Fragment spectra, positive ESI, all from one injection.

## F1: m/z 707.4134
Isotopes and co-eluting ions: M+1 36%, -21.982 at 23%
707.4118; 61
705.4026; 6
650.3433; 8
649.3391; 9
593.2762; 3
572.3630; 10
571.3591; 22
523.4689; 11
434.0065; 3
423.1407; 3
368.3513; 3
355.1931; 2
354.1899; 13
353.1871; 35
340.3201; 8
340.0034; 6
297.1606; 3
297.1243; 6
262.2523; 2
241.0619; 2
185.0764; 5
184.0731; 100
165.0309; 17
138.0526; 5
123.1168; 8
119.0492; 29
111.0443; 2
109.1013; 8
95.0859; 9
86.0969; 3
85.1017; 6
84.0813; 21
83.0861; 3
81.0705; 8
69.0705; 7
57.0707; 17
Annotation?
Small ions: 109.1013 C8H13+, 95.0859 C7H11+, 85.1017 C6H13+, 84.0813 C5H10N+, 81.0705 C6H9+, 69.0705 C5H9+. Formula: undetermined. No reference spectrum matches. Observed at 16.0 min. CE 30.

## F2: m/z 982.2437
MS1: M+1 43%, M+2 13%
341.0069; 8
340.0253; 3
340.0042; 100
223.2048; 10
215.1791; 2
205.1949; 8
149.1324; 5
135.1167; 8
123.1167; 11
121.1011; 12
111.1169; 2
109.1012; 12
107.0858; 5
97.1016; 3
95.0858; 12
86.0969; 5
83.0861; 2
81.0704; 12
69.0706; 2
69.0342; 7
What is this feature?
Small ions: 135.1167 C10H15+, 121.1011 C9H13+, 109.1012 C8H13+, 107.0858 C8H11+, 95.0858 C7H11+, 86.0969 C5H12N+, 81.0704 C6H9+, 69.0342 C4H5O+. Formula: undetermined. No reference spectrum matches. Observed at 16.0 min. CE 30.

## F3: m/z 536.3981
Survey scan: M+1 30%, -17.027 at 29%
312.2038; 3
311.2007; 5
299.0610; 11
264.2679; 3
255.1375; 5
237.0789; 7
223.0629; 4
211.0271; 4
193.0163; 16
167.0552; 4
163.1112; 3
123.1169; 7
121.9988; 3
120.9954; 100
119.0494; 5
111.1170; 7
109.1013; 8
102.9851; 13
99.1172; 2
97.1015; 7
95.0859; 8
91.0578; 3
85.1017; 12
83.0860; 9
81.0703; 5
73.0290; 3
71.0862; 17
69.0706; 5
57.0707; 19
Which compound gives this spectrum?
Small ions: 111.1170 C8H15+, 109.1013 C8H13+, 97.1015 C7H13+, 95.0859 C7H11+, 85.1017 C6H13+, 83.0860 C6H11+, 81.0703 C6H9+, 71.0862 C5H11+, 69.0706 C5H9+. Ranked ion formulas (unconfirmed): C28H58NO6S+ (85% of fragment height). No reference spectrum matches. Observed at 16.0 min. CE 30.

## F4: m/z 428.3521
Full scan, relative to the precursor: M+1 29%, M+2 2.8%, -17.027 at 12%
401.3401; 2
359.0275; 3
275.2001; 2
247.1686; 3
244.1408; 3
243.1375; 15 "C16H19O2+ (C12H27N lost)"
233.1533; 4 "C15H21O2+ (C13H25N lost)"
219.1376; 9 "C14H19O2+"
215.1428; 2
205.1220; 14 "C13H17O2+"
201.1271; 4
191.1063; 12 "C12H15O2+"
189.1269; 2
188.0785; 7
187.1115; 2
187.0751; 55 "C12H11O2+"
177.0907; 11 "C11H13O2+"
175.1114; 6 "C12H15O+"
166.0942; 4
165.0908; 100 "C10H13O2+"
163.1115; 18 "C11H15O+"
149.0959; 8 "C10H13O+"
139.0751; 2
123.1169; 5
119.0493; 3
111.1170; 3
109.1014; 5 "C8H13+"
97.1015; 4 "C7H13+"
95.0859; 8 "C7H11+"
91.0578; 3
85.1017; 10 "C6H13+"
83.0861; 6 "C6H11+"
81.0704; 6 "C6H9+"
71.0862; 16 "C5H11+"
69.0705; 5 "C5H9+"
57.0707; 27 "C4H9+"
Annotation?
Ion formula probably C28H46NO2+. Observed at 16.1 min. CE 30.

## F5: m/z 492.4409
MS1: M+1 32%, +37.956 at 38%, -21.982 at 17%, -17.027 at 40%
429.3723; 22 "C29H49O2+ (C2H9NO lost)"
264.2683; 22 "C18H34N+"
191.1792; 7 "C14H23+"
184.0733; 8
177.1641; 7 "C13H21+"
165.1631; 9 "C12H21+"
165.0908; 42 "C10H13O2+"
163.1479; 8 "C12H19+"
163.1113; 8 "C11H15O+"
151.1480; 32 "C11H19+"
149.1324; 9 "C11H17+"
149.0231; 15
137.1324; 32 "C10H17+"
135.1168; 19 "C10H15+"
125.1324; 20 "C9H17+"
125.0961; 9 "C8H13O+"
123.1169; 88
123.0805; 14 "C8H11O+"
121.1012; 20 "C9H13+"
111.1170; 51 "C8H15+"
111.0807; 14 "C7H11O+"
109.1014; 100 "C8H13+"
107.0857; 24 "C8H11+"
101.0600; 17 "C5H9O2+"
99.0807; 18 "C6H11O+"
97.1015; 60 "C7H13+"
95.0860; 72 "C7H11+"
85.1017; 75 "C6H13+"
85.0653; 17 "C5H9O+"
83.0861; 73 "C6H11+"
81.0704; 37 "C6H9+"
71.0862; 72 "C5H11+"
69.0706; 79 "C5H9+"
67.0550; 7 "C5H7+"
57.0707; 87 "C4H9+"
55.0551; 16 "C4H7+"
What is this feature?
Ion formula probably C31H58NO3+. Observed at 16.0 min. CE 30.

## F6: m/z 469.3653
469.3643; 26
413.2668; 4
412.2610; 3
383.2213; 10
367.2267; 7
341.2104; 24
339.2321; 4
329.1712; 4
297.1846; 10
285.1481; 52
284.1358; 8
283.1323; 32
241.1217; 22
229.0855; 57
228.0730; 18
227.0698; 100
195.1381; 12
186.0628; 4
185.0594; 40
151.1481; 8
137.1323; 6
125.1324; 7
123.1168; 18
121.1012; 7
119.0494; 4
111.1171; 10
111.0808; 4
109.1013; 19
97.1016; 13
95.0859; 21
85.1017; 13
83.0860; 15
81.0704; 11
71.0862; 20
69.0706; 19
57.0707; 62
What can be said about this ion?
Small ions: 151.1481 C11H19+, 137.1323 C10H17+, 125.1324 C9H17+, 121.1012 C9H13+, 111.1171 C8H15+, 109.1013 C8H13+, 97.1016 C7H13+, 95.0859 C7H11+, 85.1017 C6H13+, 83.0860 C6H11+, 81.0704 C6H9+, 71.0862 C5H11+, 69.0706 C5H9+. Formula: undetermined. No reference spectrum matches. The spectrum may be mixed. Observed at 16.0 min. CE 30.

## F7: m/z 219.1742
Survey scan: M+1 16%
219.1740; 100 "C15H23O+ (precursor)"
217.1585; 1
217.1222; 1
205.1586; 2 "C14H21O+ (CH2 lost)"
204.1461; 1
203.1428; 6 "C14H19O+ (CH4 lost)"
201.1275; 1
161.0261; 1
160.0227; 1
158.0269; 1
143.9995; 3
142.9963; 2
141.0003; 6
135.1167; 1 "C10H15+ (C5H8O lost)"
133.1010; 1 "C10H13+ (C5H10O lost)"
121.1011; 1 "C9H13+ (C6H10O lost)"
119.0493; 1 "C8H7O+ (C7H16 lost)"
109.1012; 1 "C8H13+ (C7H10O lost)"
105.0450; 1
96.0529; 1
95.0859; 1 "C7H11+ (C8H12O lost)"
95.0495; 3 "C6H7O+ (C9H16 lost)"
83.0498; 1 "C5H7O+ (C10H16 lost)"
57.0707; 3 "C4H9+ (C11H14O lost)"
53.0395; 1 "C4H5+ (C11H18O lost)"
Annotation?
Ion formula probably C15H23O+. Observed at 16.0 min. CE 30.

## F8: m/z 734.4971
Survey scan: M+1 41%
550.4904; 4
549.4867; 8 "C35H65O4+ (C3H8NO6P lost)"
417.1582; 7
371.1975; 3
315.1350; 4
184.0731; 19 "C5H15NO4P+"
123.1168; 3
121.1011; 2
114.0995; 4
113.0962; 100 "C7H13O+"
109.1013; 3
97.1015; 2
95.0859; 14 "C7H11+"
83.0860; 3
81.0704; 3
71.0862; 3
69.0705; 3
57.0707; 4 "C4H9+"
Annotation?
Probably PS 32:1, C38H72NO10P, as [M+H]+. Observed at 16.0 min. CE 30.

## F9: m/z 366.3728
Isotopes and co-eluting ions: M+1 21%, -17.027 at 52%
366.3712; 7 "C24H48NO+ (precursor)"
353.2101; 31
349.2158; 12
340.2350; 6
339.2311; 23
312.1687; 7
311.1999; 11
311.1637; 28
293.1528; 9
283.1687; 9
255.1377; 11
255.1013; 17
168.0654; 18
149.1321; 8 "C11H17+"
139.1115; 6 "C9H15O+"
138.0548; 57
137.1323; 9 "C10H17+"
135.1167; 8 "C10H15+"
126.0550; 6
125.1326; 9 "C9H17+"
123.1168; 26
121.1012; 10 "C9H13+"
111.1170; 19 "C8H15+"
111.0806; 12 "C7H11O+"
109.1014; 35 "C8H13+"
97.1015; 36 "C7H13+"
95.0859; 36 "C7H11+"
85.1017; 19 "C6H13+"
85.0653; 7 "C5H9O+"
83.0861; 43 "C6H11+"
81.0705; 20 "C6H9+"
71.0862; 37 "C5H11+"
69.0706; 45 "C5H9+"
67.0549; 8 "C5H7+"
57.0707; 100 "C4H9+"
55.0551; 11 "C4H7+"
Best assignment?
Ion formula probably C24H48NO+. Observed at 16.0 min. CE 30.

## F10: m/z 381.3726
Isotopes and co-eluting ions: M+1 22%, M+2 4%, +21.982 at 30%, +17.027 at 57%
327.1582; 14
325.1795; 5
269.1169; 5
163.1483; 4 "C12H19+"
153.1271; 5 "C10H17O+"
151.1479; 7 "C11H19+"
149.1323; 8 "C11H17+"
139.1117; 4 "C9H15O+"
137.1323; 13 "C10H17+"
135.1169; 7 "C10H15+"
131.0702; 4
127.1117; 5 "C8H15O+"
125.1323; 7 "C9H17+"
125.0961; 6 "C8H13O+"
123.1169; 19
121.1012; 9 "C9H13+"
119.0492; 8
113.0598; 13 "C6H9O2+"
111.1170; 20 "C8H15+"
111.0806; 8 "C7H11O+"
109.1014; 100 "C8H13+"
107.0859; 8 "C8H11+"
99.1171; 5 "C7H15+"
97.1015; 34 "C7H13+"
97.0652; 6 "C6H9O+"
95.0859; 28 "C7H11+"
85.1017; 29 "C6H13+"
85.0653; 11 "C5H9O+"
83.0860; 36 "C6H11+"
81.0704; 19 "C6H9+"
71.0862; 48 "C5H11+"
71.0499; 4 "C4H7O+"
69.0706; 40 "C5H9+"
67.0550; 20 "C5H7+"
57.0707; 67 "C4H9+"
55.0551; 7 "C4H7+"
Best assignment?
Likely formula C25H48O2 ([M+H]+, ion C25H49O2+). Observed at 16.1 min. CE 30.

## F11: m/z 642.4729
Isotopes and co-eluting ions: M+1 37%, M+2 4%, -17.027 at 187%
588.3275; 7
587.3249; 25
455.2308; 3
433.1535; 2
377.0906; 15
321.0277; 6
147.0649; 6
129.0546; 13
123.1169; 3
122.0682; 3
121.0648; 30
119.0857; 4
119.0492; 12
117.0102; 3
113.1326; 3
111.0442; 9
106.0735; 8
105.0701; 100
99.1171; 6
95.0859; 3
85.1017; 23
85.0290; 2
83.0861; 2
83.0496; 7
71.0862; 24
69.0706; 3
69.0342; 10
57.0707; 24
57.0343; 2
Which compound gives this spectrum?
Ranked ion formulas (unconfirmed): C39H64NO6+ (71% of fragment height). Under C39H64NO6+: fragments: 147.0649 C6H11O4+, 129.0546 C6H9O3+, 121.0648 C8H9O+, 119.0492 C8H7O+, 111.0442 C6H7O2+, 105.0701 C8H9+, 99.1171 C7H15+, 85.1017 C6H13+, 83.0496 C5H7O+, 71.0862 C5H11+, 69.0342 C4H5O+, 57.0707 C4H9+. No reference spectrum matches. Observed at 16.0 min. CE 30.

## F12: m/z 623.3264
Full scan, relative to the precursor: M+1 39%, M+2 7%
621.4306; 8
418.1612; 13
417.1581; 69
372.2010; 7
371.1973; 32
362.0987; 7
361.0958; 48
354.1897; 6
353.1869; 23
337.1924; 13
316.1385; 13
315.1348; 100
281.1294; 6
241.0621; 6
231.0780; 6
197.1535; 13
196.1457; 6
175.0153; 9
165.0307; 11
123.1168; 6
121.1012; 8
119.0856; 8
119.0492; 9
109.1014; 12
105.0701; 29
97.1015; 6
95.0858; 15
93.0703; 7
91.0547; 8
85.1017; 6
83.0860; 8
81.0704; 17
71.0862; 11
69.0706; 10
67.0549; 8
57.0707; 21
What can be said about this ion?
Small ions: 121.1012 C9H13+, 119.0856 C9H11+, 109.1014 C8H13+, 105.0701 C8H9+, 97.1015 C7H13+, 95.0858 C7H11+, 93.0703 C7H9+, 91.0547 C7H7+, 85.1017 C6H13+, 83.0860 C6H11+, 81.0704 C6H9+, 71.0862 C5H11+, 69.0706 C5H9+, 67.0549 C5H7+. Formula: undetermined. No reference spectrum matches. Observed at 16.0 min. CE 30.

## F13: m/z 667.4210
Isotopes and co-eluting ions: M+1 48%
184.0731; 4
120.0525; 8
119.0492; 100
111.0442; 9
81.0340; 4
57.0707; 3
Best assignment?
Small ions: 111.0442 C6H7O2+. Ranked ion formulas (unconfirmed): C40H59O8+ (85% of fragment height). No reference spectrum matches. Observed at 16.0 min. CE 30.

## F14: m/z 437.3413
437.3412; 10 "C30H45O2+ (precursor)"
389.3102; 12
383.2584; 8
382.2818; 13
381.2775; 45
327.2073; 8
326.2193; 22
325.2155; 100
285.2202; 8
270.1562; 6
269.1527; 32
243.1744; 7 "C17H23O+ (C13H22O lost)"
165.1637; 7 "C12H21+"
151.1479; 18 "C11H19+"
149.1322; 7 "C11H17+"
137.1323; 23 "C10H17+"
137.0959; 7 "C9H13O+"
135.1167; 11 "C10H15+"
125.1325; 14 "C9H17+"
125.0961; 7 "C8H13O+"
123.1169; 44
121.1011; 11 "C9H13+"
113.0962; 7 "C7H13O+"
111.1170; 39 "C8H15+"
109.1013; 53 "C8H13+"
107.0858; 8 "C8H11+"
99.0807; 7 "C6H11O+"
97.1015; 44 "C7H13+"
95.0859; 38 "C7H11+"
85.1017; 23 "C6H13+"
83.0861; 47 "C6H11+"
81.0704; 20 "C6H9+"
71.0862; 41 "C5H11+"
69.0706; 62 "C5H9+"
57.0707; 87 "C4H9+"
55.0550; 9 "C4H7+"
Annotation?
Ion formula probably C30H45O2+. The spectrum may be mixed. Observed at 16.0 min. CE 30.

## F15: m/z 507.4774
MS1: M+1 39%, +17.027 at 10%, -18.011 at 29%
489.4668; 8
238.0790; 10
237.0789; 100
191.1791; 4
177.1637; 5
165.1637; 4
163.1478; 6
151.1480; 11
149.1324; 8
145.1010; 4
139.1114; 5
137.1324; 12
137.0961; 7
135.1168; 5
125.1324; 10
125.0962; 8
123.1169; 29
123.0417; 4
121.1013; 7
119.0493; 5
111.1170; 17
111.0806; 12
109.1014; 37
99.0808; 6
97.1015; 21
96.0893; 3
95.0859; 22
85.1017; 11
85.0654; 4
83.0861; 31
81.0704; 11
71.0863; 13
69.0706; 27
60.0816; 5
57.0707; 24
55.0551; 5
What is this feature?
Small ions: 151.1480 C11H19+, 149.1324 C11H17+, 137.1324 C10H17+, 137.0961 C9H13O+, 125.1324 C9H17+, 125.0962 C8H13O+, 121.1013 C9H13+, 111.1170 C8H15+, 111.0806 C7H11O+, 109.1014 C8H13+, 99.0808 C6H11O+, 97.1015 C7H13+, 95.0859 C7H11+, 85.1017 C6H13+, 83.0861 C6H11+, 81.0704 C6H9+, 71.0863 C5H11+, 69.0706 C5H9+. Formula: undetermined. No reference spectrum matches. Observed at 16.0 min. CE 30.

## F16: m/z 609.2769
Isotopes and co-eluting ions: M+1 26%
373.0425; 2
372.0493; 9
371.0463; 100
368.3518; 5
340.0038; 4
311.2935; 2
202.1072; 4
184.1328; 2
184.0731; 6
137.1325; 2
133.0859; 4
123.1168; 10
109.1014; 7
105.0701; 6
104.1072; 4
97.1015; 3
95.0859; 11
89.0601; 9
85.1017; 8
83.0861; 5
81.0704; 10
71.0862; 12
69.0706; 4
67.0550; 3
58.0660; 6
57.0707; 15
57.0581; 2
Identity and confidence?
Small ions: 109.1014 C8H13+, 105.0701 C8H9+, 95.0859 C7H11+, 89.0601 C4H9O2+, 85.1017 C6H13+, 81.0704 C6H9+, 71.0862 C5H11+. Ranked ion formulas (unconfirmed): C28H41N4O11+ (77% of fragment height). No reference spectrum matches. Observed at 16.1 min. CE 30.

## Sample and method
Sample origin: Cricetulus griseus
Mass spectrometer: Thermo Q Exactive Orbitrap
Extract: acidified chloroform/methanol (1:2)
Material: Golgi membrane from CHO cells
This injection: chromatography: Reversed phase; ACQUITY BEH C8 column (2.1 × 100 mm, 1.7 µm); Golgi membrane sample
Dataset: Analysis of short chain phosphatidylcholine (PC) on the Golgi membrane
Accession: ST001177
